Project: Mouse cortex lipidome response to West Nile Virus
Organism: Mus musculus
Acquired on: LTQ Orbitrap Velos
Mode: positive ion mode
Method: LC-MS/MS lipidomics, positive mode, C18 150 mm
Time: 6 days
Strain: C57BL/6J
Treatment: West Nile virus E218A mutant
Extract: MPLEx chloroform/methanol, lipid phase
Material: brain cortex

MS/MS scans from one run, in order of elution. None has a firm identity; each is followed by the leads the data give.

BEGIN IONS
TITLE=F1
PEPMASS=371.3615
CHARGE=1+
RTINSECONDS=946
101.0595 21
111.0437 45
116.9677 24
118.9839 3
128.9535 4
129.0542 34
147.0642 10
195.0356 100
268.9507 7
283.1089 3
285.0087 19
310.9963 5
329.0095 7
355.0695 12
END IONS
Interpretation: By mass alone: 129.0542 C6H9O3+, 111.0437 C6H7O2+, 101.0595 C5H9O2+. Formula: undetermined. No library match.

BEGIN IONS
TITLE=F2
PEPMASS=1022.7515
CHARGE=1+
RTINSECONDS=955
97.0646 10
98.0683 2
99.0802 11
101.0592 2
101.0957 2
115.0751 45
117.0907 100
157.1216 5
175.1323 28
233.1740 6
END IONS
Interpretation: Tentatively CC(O)COC(C)COC(C)COC(C)COC(C)COC(C)COC(C)COC(C)COC(C)COC(C)COC(C)COC(C)COC(C)COC(C)COC(C)COC(C)COC(C)CO (C51H104O18, [M+NH4]+).
Structure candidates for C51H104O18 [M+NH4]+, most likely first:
CC(O)COC(C)COC(C)COC(C)COC(C)COC(C)COC(C)COC(C)COC(C)COC(C)COC(C)COC(C)COC(C)COC(C)COC(C)COC(C)COC(C)CO, p=0.59
other, p=0.41
Annotated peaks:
97.0646 C6H9O+
99.0802 C6H11O+
115.0751 C6H11O2+
117.0907 C6H13O2+
157.1216 C9H17O2+
175.1323 C9H19O3+
233.1740 C12H25O4+

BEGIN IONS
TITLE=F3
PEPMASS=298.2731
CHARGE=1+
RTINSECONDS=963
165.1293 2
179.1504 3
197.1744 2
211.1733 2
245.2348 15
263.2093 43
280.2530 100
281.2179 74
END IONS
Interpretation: Composition C18H36NO2+; not identified further. A better scan would help confirm this. Much of the strong signal is not assigned to this ion.

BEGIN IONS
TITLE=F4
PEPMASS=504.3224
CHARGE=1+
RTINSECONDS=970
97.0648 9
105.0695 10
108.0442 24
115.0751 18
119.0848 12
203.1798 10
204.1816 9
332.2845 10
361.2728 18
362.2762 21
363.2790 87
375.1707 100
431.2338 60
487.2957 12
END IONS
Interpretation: Ion formula probably C29H47NO4P+.
Annotated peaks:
97.0648 C6H9O+
105.0695 C8H9+
119.0848 C9H11+
203.1798 C15H23+
375.1707 C21H28O4P+
431.2338 C25H36O4P+
487.2957 C29H44O4P+

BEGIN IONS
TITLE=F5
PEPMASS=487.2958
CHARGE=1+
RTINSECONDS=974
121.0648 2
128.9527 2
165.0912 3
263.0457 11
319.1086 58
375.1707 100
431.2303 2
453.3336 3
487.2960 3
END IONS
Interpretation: Tentatively CC(C)(C)c1cc2c(c(C(C)(C)C)c1)OP(=O)(O)Oc1c(cc(C(C)(C)C)cc1C(C)(C)C)C2 (C29H43O4P, [M+H]+).
Structure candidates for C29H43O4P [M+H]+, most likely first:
CC(C)(C)c1cc2c(c(C(C)(C)C)c1)OP(=O)(O)Oc1c(cc(C(C)(C)C)cc1C(C)(C)C)C2, p=0.53
CC(C)(C)c1ccc2c(C(C)(C)C)c1Cc1c(C(C)(C)C)ccc(c1C(C)(C)C)OP(=O)(O)O2, p=0.04
COP1(=O)Oc2c(cc(C(C)(C)C)cc2C(C)(C)C)-c2cc(C(C)(C)C)cc(C(C)(C)C)c2O1, p=0.04
CC(C)(C)c1cc2c(c(C(C)(C)C)c1)Cc1c(cc(C(C)(C)C)cc1C(C)(C)C)OP(=O)(O)O2, p=0.04
other, p=0.35
Annotated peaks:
263.0457 C13H12O4P+
319.1086 C17H20O4P+
375.1707 C21H28O4P+
487.2960 C29H44O4P+ (precursor)

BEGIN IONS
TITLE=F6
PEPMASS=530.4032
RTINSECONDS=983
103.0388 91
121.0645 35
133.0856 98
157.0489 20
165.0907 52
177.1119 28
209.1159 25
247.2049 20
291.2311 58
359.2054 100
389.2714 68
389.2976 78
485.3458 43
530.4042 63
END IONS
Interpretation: C29H56NO7+; most likely C29H52O7 as [M+NH4]+. No structure assigned.
Structure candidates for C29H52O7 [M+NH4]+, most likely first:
CCCCCCCCCc1ccc(OCCOCCOCCOCCOCCOCCOCC)cc1, p=0.07
CCCCCCCCCCCc1ccc(OCCOCCOCCOCCOCCOCCO)cc1 (in silico), p=0.03
CC(C)OCCOCCOCCOCCOCCOCCOc1ccc(C(C)(C)CC(C)(C)C)cc1 (in silico), p=0.03
other, p=0.87
Annotated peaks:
103.0388 C4H7O3+
121.0645 C8H9O+
157.0489 C7H9O4+
165.0907 C10H13O2+
209.1159 C12H17O3+
247.2049 C17H27O+
291.2311 C19H31O2+
359.2054 C18H31O7+
485.3458 C27H49O7+
530.4042 C29H56NO7+ (precursor)

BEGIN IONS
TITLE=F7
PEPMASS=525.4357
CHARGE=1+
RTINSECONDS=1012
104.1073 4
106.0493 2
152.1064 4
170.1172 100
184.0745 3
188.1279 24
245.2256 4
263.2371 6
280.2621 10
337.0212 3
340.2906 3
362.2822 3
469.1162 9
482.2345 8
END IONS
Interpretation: By mass alone: 170.1172 C9H16NO2+. Ranked ion formulas (unconfirmed): C29H57N4O4+, score 0.21. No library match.

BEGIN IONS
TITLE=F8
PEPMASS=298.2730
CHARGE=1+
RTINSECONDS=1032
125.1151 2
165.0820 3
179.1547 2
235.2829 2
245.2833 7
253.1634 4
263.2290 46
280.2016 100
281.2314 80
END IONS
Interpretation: Composition C18H36NO2+; not identified further. Much of the strong signal is not assigned to this ion.

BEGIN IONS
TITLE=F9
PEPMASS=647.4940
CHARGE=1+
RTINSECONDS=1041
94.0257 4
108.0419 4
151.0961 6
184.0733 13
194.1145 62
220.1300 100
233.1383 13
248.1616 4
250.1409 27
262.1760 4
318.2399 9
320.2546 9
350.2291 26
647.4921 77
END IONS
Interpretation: C36H68N2NaO6+; most likely C36H68N2O6 as [M+Na]+. No structure assigned.
Annotated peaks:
108.0419 C4H7NNaO+
151.0961 C6H15O4+
194.1145 C9H17NNaO2+
220.1300 C11H19NNaO2+
233.1383 C11H21O5+
250.1409 C12H21NNaO3+
318.2399 C18H33NNaO2+
320.2546 C18H35NNaO2+
350.2291 C18H33NNaO4+
647.4921 C36H68N2NaO6+ (precursor)

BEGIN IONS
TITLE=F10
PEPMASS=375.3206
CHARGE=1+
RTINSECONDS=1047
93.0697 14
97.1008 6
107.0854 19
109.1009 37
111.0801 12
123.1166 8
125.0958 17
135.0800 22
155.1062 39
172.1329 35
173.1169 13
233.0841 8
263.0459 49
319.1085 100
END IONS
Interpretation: By mass alone: 173.1169 C9H17O3+, 172.1329 C9H18NO2+, 155.1062 C9H15O2+, 125.0958 C8H13O+, 123.1166 C9H15+, 111.0801 C7H11O+, 109.1009 C8H13+, 107.0854 C8H11+, 97.1008 C7H13+, 93.0697 C7H9+. Formula: undetermined. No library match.

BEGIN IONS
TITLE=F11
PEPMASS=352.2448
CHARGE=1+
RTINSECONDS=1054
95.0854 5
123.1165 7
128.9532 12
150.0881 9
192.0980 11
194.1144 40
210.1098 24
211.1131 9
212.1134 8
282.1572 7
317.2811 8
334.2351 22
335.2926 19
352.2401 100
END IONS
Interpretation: Precursor loses H2O to 334.2351. By mass alone: 123.1165 C9H15+, 95.0854 C7H11+. Formula: undetermined. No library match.

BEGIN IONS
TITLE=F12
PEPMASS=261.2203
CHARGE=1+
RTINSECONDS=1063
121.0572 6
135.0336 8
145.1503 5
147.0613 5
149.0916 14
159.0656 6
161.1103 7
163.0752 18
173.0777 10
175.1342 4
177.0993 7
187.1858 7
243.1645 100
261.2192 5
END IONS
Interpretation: Composition C18H29O+; not identified further. A better scan would help confirm this. Much of the strong signal is not assigned to this ion.

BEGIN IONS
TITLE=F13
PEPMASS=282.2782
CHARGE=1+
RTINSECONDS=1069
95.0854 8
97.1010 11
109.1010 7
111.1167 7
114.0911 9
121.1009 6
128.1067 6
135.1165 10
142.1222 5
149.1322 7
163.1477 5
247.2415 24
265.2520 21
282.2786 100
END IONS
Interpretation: Tentatively the lipid FA 18:1 amide (C18H35NO, [M+H]+).
Annotated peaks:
95.0854 C7H11+
97.1010 C7H13+
109.1010 C8H13+
111.1167 C8H15+
114.0911 C6H12NO+
121.1009 C9H13+
128.1067 C7H14NO+
135.1165 C10H15+
142.1222 C8H16NO+
149.1322 C11H17+
247.2415 C18H31+
265.2520 C18H33O+
282.2786 C18H36NO+ (precursor)

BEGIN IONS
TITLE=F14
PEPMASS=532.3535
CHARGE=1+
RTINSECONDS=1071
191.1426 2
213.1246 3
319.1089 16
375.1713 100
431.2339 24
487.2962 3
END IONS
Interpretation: Ranked ion formulas (unconfirmed): C31H51NO4P+, score 0.68. Top candidate: [M+H]+ of C31H50NO4P. Under C31H51NO4P+: assigned ions: 431.2339 C25H36O4P+, 375.1713 C21H28O4P+, 319.1089 C17H20O4P+. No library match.

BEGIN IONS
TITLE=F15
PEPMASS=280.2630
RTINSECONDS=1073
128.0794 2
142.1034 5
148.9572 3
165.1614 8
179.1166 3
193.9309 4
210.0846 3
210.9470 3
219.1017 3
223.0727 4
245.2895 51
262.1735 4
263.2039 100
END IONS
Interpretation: Composition C18H34NO+; not identified further. A better scan would help confirm this. Much of the strong signal is not assigned to this ion.

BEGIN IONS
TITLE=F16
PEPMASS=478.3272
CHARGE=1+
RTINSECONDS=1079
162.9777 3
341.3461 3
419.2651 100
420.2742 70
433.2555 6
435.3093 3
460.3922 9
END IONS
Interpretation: Composition C24H49NO6P+; not identified further. A better scan would help confirm this.

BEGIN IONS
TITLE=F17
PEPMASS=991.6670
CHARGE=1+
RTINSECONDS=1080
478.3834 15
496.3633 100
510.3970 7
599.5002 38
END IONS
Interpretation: Composition C48H101N2O14P2+; not identified further. A better scan would help confirm this.
Annotated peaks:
496.3633 C28H50NO6+

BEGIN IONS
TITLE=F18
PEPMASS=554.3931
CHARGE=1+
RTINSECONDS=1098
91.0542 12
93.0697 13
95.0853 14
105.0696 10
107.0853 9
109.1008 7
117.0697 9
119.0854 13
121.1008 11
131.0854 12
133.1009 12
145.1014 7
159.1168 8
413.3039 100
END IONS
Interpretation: By mass alone: 159.1168 C12H15+, 145.1014 C11H13+, 133.1009 C10H13+, 131.0854 C10H11+, 121.1008 C9H13+, 119.0854 C9H11+, 117.0697 C9H9+, 109.1008 C8H13+, 107.0853 C8H11+, 105.0696 C8H9+, 95.0853 C7H11+, 93.0697 C7H9+, 91.0542 C7H7+. Ranked ion formulas (unconfirmed): C33H52N3O4+, score 0.38. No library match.

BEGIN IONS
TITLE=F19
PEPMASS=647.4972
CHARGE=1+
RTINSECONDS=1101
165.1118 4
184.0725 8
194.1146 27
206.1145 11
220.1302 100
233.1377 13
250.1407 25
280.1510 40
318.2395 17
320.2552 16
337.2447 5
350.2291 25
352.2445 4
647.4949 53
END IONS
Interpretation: C36H68N2NaO6+; most likely C36H68N2O6 as [M+Na]+. No structure assigned.
Annotated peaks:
165.1118 C7H17O4+
194.1146 C9H17NNaO2+
206.1145 C10H17NNaO2+
220.1302 C11H19NNaO2+
233.1377 C11H21O5+
250.1407 C12H21NNaO3+
280.1510 C13H23NNaO4+
318.2395 C18H33NNaO2+
320.2552 C18H35NNaO2+
337.2447 C17H34N2NaO3+
350.2291 C18H33NNaO4+
352.2445 C18H35NNaO4+
647.4949 C36H68N2NaO6+ (precursor)

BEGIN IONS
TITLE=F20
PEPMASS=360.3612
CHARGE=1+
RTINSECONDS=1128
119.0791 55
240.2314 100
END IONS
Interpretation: Composition C25H46N+; not identified further. A better scan would help confirm this.

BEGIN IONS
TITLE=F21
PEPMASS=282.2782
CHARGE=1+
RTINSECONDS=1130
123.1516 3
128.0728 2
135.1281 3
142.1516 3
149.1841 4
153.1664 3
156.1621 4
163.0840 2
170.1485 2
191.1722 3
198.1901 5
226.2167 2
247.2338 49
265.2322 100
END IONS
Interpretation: Composition C18H36NO+; not identified further. A better scan would help confirm this. Much of the strong signal is not assigned to this ion.

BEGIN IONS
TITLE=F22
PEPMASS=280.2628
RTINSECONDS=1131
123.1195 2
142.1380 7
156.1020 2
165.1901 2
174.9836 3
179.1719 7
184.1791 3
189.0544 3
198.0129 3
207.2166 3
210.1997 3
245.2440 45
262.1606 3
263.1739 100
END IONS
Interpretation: Composition C18H34NO+; not identified further. A better scan would help confirm this. Much of the strong signal is not assigned to this ion.

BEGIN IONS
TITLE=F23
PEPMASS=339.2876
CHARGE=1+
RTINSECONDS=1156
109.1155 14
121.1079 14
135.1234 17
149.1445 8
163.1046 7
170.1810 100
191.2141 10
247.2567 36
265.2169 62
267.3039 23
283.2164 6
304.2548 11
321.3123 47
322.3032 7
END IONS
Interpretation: Composition C21H39O3+; not identified further. A better scan would help confirm this. Much of the strong signal is not assigned to this ion.

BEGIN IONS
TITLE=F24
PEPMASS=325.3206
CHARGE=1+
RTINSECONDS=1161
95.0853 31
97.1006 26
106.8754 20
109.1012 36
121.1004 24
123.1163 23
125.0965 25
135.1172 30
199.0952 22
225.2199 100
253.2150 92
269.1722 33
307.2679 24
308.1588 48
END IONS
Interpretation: Ion formula probably C20H41N2O+. A better scan would help confirm this.

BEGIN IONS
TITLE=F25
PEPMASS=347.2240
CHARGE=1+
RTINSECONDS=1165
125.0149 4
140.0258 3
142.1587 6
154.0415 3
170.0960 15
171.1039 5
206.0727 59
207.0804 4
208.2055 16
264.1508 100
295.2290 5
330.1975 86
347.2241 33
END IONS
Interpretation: Ion formula probably C21H32ClN2+.
Annotated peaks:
142.1587 C9H20N+
170.0960 C12H12N+
206.0727 C12H13ClN+
208.2055 C14H26N+
264.1508 C16H23ClN+
330.1975 C21H29ClN+
347.2241 C21H32ClN2+ (precursor)

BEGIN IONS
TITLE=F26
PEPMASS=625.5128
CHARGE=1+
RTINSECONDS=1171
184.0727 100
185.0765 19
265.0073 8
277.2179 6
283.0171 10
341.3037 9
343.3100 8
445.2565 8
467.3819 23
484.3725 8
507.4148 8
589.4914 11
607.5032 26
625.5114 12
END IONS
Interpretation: Precursor loses H2O to 607.5032, 2 H2O to 589.4914. Formula: undetermined. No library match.

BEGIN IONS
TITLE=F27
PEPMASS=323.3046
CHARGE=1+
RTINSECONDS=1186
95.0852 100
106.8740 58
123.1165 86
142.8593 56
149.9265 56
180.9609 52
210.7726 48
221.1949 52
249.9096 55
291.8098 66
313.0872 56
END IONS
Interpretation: Ion formula probably C20H39N2O+.

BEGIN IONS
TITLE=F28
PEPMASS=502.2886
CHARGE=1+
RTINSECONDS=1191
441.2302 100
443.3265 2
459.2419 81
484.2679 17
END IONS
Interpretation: Composition C23H46NNaO7P+; not identified further. A better scan would help confirm this. Much of the strong signal is not assigned to this ion.

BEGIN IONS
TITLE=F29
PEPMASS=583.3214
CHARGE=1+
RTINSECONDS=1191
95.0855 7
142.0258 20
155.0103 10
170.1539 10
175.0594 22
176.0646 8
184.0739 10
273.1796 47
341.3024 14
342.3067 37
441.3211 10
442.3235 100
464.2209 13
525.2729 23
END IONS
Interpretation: C27H52O11P+; most likely C27H51O11P as [M+H]+. No structure assigned.
